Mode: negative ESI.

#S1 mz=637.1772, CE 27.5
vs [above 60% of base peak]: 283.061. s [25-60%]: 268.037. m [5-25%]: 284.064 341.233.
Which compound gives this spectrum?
[M+HCOO]- of C28H32O14; probably Biochanin A 7-O-rutinoside, COc1ccc(-c2coc3cc(OC4OC(COC5OC(C)C(O)C(O)C5O)C(O)C(O)C4O)cc(O)c3c2=O)cc1 or a near isomer.
Peaks: 268.037 C15H8O5-•; 283.061 C16H11O5-

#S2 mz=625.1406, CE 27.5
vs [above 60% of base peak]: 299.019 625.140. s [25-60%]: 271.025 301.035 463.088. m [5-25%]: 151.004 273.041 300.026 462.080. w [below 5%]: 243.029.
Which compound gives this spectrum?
[M-H]- of C27H30O17; a weak lead is q-Gal-glu, O=c1c(OC2OC(CO)C(O)C(O)C2O)c(-c2ccc(O)c(O)c2)oc2cc(OC3OC(CO)C(O)C(O)C3O)cc(O)c12 or something close to it. Class: Flavonoids.
Peaks: 243.029 C13H7O5-; 273.041 C14H9O6-; 301.035 C15H9O7-; 462.080 C21H18O12-•; 463.088 C21H19O12-; 625.140 C27H29O17- precursor
Candidates for C27H30O17 [M-H]-, with the chance of each: q-Gal-glu, O=c1c(OC2OC(CO)C(O)C(O)C2O)c(-c2ccc(O)c(O)c2)oc2cc(OC3OC(CO)C(O)C(O)C3O)cc(O)c12 (0.65); COC1OC(Oc2cc(O)c3c(=O)c(OC4OC(CO)C(O)C(O)C4O)c(-c4ccc(O)c(O)c4)oc3c2)C(O)C(O)C1O (0.04); other (0.31)

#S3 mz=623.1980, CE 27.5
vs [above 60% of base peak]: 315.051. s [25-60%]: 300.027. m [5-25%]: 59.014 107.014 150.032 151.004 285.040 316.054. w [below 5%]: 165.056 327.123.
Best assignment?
C29H35O15-; most likely C29H36O15 as [M-H]-. No structure assigned.
Peaks: 59.014 C2H3O2-; 165.056 C9H9O3-; 300.027 C15H8O7-•; 315.051 C16H11O7-

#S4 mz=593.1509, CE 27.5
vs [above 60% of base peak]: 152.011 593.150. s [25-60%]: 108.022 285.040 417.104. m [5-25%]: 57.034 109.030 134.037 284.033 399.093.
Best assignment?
C27H29O15-; most likely C27H30O15 as [M-H]-. No structure assigned.
Peaks: 57.034 C3H5O-; 108.022 C6H4O2-•; 109.030 C6H5O2-; 134.037 C8H6O2-•; 152.011 C7H4O4-•; 284.033 C15H8O6-•; 399.093 C17H19O11-; 417.104 C17H21O12-; 593.150 C27H29O15- precursor
Candidates for C27H30O15 [M-H]-, with the chance of each: COc1cc(C=CC(=O)OCC2(O)COC(OC3C(Oc4ccc(O)c(C(=O)O)c4)OCC(O)C3O)C2O)ccc1O (in silico) (0.10); other (0.90)

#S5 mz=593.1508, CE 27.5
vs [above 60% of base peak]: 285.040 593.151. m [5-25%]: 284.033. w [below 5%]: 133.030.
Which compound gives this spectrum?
[M-H]- of C27H30O15; a weak lead is Veronicastroside, CC1OC(OC2C(Oc3cc(O)c4c(=O)cc(-c5ccc(O)c(O)c5)oc4c3)OC(CO)C(O)C2O)C(O)C(O)C1O or something close to it. Class: Flavonoids.
Peaks: 133.030 C8H5O2-; 284.033 C15H8O6-•; 285.040 C15H9O6-; 593.151 C27H29O15- precursor
Candidates for C27H30O15 [M-H]-, with the chance of each: Veronicastroside, CC1OC(OC2C(Oc3cc(O)c4c(=O)cc(-c5ccc(O)c(O)c5)oc4c3)OC(CO)C(O)C2O)C(O)C(O)C1O (0.59); other (0.41)

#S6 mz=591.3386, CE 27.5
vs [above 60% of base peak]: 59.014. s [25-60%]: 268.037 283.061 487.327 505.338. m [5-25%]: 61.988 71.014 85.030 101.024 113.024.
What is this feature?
C29H51O12-; most likely C29H52O12 as [M-H]-. No structure assigned.
Peaks: 59.014 C2H3O2-; 71.014 C3H3O2-; 85.030 C4H5O2-; 101.024 C4H5O3-; 113.024 C5H5O3-; 268.037 C15H8O5-•; 283.061 C16H11O5-; 487.327 C26H47O8-; 505.338 C26H49O9- (C3H2O3 lost)

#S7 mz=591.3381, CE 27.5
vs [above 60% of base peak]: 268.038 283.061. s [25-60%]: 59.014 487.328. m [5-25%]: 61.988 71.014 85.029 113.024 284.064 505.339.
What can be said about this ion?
By mass alone: 113.024 C5H5O3-, 85.029 C4H5O2-, 71.014 C3H3O2-, 59.014 C2H3O2-.

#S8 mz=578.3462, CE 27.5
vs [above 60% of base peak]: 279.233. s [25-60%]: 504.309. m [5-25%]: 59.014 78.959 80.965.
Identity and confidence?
Probably LPC 18:2, C26H50NO7P, as [M+CH3COO]-.
Peaks: 59.014 C2H3O2-; 78.959 O3P-; 279.233 C18H31O2-; 504.309 C25H47NO7P- (C3H6O2 lost)

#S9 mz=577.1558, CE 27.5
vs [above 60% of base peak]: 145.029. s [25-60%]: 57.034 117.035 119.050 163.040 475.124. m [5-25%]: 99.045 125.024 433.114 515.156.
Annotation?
[M-H]- of C27H30O14; a weak lead is Cc1occc(=O)c1OC1OC(COC(=O)CC(C)(O)CC(=O)O)C(OC(=O)C=Cc2ccc(O)cc2)C(O)C1O or something close to it.
Peaks: 57.034 C3H5O-; 99.045 C5H7O2-; 117.035 C8H5O-; 119.050 C8H7O-; 125.024 C6H5O3-; 145.029 C9H5O2-; 163.040 C9H7O3-; 433.114 C21H21O10-; 475.124 C23H23O11-; 515.156 C26H27O11- (CH2O3 lost)
Candidates for C27H30O14 [M-H]-, with the chance of each: Cc1occc(=O)c1OC1OC(COC(=O)CC(C)(O)CC(=O)O)C(OC(=O)C=Cc2ccc(O)cc2)C(O)C1O (0.35); Cc1occc(=O)c1OC1OC(COC(=O)CC(C)(O)CC(=O)O)C(O)C(OC(=O)C=Cc2ccc(O)cc2)C1O (0.10); Cc1occc(=O)c1OC1OC(COC(=O)CC(C)(O)CC(=O)O)C(O)C(O)C1OC(=O)C=Cc1ccc(O)cc1 (0.08); other (0.47)

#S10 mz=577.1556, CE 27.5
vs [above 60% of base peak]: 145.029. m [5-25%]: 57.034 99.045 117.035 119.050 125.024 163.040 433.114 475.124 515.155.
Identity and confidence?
[M-H]- of C27H30O14; a weak lead is Cc1occc(=O)c1OC1OC(COC(=O)CC(C)(O)CC(=O)O)C(OC(=O)C=Cc2ccc(O)cc2)C(O)C1O or something close to it.
Peaks: 57.034 C3H5O-; 99.045 C5H7O2-; 117.035 C8H5O-; 119.050 C8H7O-; 125.024 C6H5O3-; 145.029 C9H5O2-; 163.040 C9H7O3-; 433.114 C21H21O10-; 475.124 C23H23O11-; 515.155 C26H27O11- (CH2O3 lost)
Candidates for C27H30O14 [M-H]-, with the chance of each: Cc1occc(=O)c1OC1OC(COC(=O)CC(C)(O)CC(=O)O)C(OC(=O)C=Cc2ccc(O)cc2)C(O)C1O (0.35); Cc1occc(=O)c1OC1OC(COC(=O)CC(C)(O)CC(=O)O)C(O)C(OC(=O)C=Cc2ccc(O)cc2)C1O (0.10); Cc1occc(=O)c1OC1OC(COC(=O)CC(C)(O)CC(=O)O)C(O)C(O)C1OC(=O)C=Cc1ccc(O)cc1 (0.08); other (0.47)

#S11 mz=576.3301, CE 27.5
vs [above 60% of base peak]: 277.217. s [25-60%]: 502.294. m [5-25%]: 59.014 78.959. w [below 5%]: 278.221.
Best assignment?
C28H51NO9P-; most likely C26H48NO7P as [M+CH3COO]-. No structure assigned. Class: Glycerophospholipids.
Peaks: 59.014 C2H3O2-; 78.959 O3P-; 277.217 C18H29O2-; 502.294 C25H45NO7P- (C3H6O2 lost)

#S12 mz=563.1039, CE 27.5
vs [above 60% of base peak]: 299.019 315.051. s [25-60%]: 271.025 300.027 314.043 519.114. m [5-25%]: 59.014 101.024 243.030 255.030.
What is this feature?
[M-H]- of C25H24O15; probably Isorhamnetin 3-(6''-malonylglucoside), COc1cc(-c2oc3cc(O)cc(O)c3c(=O)c2OC2OC(COC(=O)CC(=O)O)C(O)C(O)C2O)ccc1O or a near isomer. Class: Flavonoids.
Peaks: 59.014 C2H3O2-; 101.024 C4H5O3-; 243.030 C13H7O5-; 314.043 C16H10O7-•; 315.051 C16H11O7-; 519.114 C24H23O13- (CO2 lost)
Candidates for C25H24O15 [M-H]-, with the chance of each: Isorhamnetin 3-(6''-malonylglucoside), COc1cc(-c2oc3cc(O)cc(O)c3c(=O)c2OC2OC(COC(=O)CC(=O)O)C(O)C(O)C2O)ccc1O (0.31); other (0.69)

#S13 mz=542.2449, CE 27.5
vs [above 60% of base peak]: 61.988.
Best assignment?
No annotation.

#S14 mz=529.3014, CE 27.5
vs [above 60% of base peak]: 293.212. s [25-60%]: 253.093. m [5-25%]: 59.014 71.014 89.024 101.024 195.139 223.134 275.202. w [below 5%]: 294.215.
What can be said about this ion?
Tentatively the lipid MGMG 18:3;O (C27H46O10, [M-H]-).
Peaks: 59.014 C2H3O2-; 71.014 C3H3O2-; 89.024 C3H5O3-; 101.024 C4H5O3-; 195.139 C12H19O2-; 223.134 C13H19O3-; 253.093 C9H17O8-; 275.202 C18H27O2-; 293.212 C18H29O3-

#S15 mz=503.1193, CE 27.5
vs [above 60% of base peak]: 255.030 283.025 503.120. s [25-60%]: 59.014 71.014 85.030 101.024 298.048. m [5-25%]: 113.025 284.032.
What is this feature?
[M-H]- of C24H24O12; a weak lead is Rhamnocitrin 3-(6''-acetylglucoside), COc1cc(O)c2c(=O)c(OC3OC(COC(C)=O)C(O)C(O)C3O)c(-c3ccc(O)cc3)oc2c1 or something close to it. Class: Flavonoids.
Peaks: 59.014 C2H3O2-; 71.014 C3H3O2-; 85.030 C4H5O2-; 101.024 C4H5O3-; 113.025 C5H5O3-; 298.048 C16H10O6-•; 503.120 C24H23O12- precursor
Candidates for C24H24O12 [M-H]-, with the chance of each: Rhamnocitrin 3-(6''-acetylglucoside), COc1cc(O)c2c(=O)c(OC3OC(COC(C)=O)C(O)C(O)C3O)c(-c3ccc(O)cc3)oc2c1 (0.05); COc1ccc(-c2oc3cc(O)cc(O)c3c(=O)c2OC2OC(COC(C)=O)C(O)C(O)C2O)cc1 (in silico) (0.05); COc1ccc(-c2oc3cc(OC4OC(COC(C)=O)C(O)C(O)C4O)cc(O)c3c(=O)c2O)cc1 (0.04); other (0.86)

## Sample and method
Species named by the depositors: Robinia pseudoacacia
MS platform: Q Exactive
Study: Reference metabolome of Robinia pseudoacacia, several tissues, redundant spectra removed
